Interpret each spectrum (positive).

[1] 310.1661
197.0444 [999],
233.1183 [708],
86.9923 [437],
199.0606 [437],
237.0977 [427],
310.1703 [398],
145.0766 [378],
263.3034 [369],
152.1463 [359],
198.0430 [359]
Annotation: Best ion formula, uncertain: C20H24NS+. This scan alone may not settle the call. Much of the strong signal is not assigned to this ion. Elutes at 3.3 min.

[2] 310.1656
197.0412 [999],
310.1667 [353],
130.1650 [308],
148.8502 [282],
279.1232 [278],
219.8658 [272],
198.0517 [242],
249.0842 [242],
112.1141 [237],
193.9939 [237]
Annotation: [M+H]+ of C20H23NS; best candidate, uncertain: Metixene, CN1CCCC(CC2c3ccccc3Sc3ccccc32)C1. Much of the strong signal is not assigned to this ion. Elutes at 3.5 min.

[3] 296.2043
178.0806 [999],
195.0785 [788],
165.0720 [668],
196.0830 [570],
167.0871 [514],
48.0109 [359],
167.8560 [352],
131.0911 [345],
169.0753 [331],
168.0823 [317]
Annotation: Best ion formula, uncertain: C20H26NO+. This scan alone may not settle the call. Much of the strong signal is not assigned to this ion. Elutes at 3.5 min.

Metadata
MS platform: maXis
Run details: run type: standard; dose: 10 µM; extract: methanol
Dataset: NIH Pharmacologically Active Library
